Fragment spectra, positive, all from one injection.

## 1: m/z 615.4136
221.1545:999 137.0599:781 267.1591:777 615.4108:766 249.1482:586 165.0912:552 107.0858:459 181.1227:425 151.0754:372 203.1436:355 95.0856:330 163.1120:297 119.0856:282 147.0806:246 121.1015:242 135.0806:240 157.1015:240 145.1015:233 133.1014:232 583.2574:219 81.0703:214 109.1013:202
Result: Low-mass fragments fit 165.0912 C10H13O2+, 163.1120 C11H15O+, 157.1015 C12H13+, 145.1015 C11H13+, 137.0599 C8H9O2+, 135.0806 C9H11O+, 133.1014 C10H13+, 121.1015 C9H13+, 119.0856 C9H11+, 109.1013 C8H13+, 107.0858 C8H11+, 95.0856 C7H11+, 81.0703 C6H9+. It comes off at 347 s.

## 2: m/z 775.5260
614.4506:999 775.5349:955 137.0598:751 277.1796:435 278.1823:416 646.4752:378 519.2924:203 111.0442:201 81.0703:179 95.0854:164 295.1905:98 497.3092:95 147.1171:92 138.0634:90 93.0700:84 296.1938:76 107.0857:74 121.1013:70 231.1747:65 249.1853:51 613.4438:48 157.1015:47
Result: Low-mass fragments fit 147.1171 C11H15+, 137.0598 C8H9O2+, 121.1013 C9H13+, 111.0442 C6H7O2+, 107.0857 C8H11+, 95.0854 C7H11+, 93.0700 C7H9+, 81.0703 C6H9+. It comes off at 402 s.

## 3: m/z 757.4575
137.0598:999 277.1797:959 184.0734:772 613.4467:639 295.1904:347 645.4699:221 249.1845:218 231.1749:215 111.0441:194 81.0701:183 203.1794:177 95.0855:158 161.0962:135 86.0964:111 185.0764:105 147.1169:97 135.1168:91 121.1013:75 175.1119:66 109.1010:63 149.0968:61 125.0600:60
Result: Low-mass fragments fit 149.0968 C10H13O+, 147.1169 C11H15+, 135.1168 C10H15+, 125.0600 C7H9O2+, 121.1013 C9H13+, 111.0441 C6H7O2+, 109.1010 C8H13+, 95.0855 C7H11+, 86.0964 C5H12N+, 81.0701 C6H9+. It comes off at 403 s.

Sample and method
Source: Cucumis melo (melon)
Acquired on: Q Exactive
Time: 5 days
Material: leaves
Treatment: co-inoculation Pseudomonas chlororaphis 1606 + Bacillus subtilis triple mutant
Dataset: bacterized leaves
Keywords: Leaves changes after bacterization
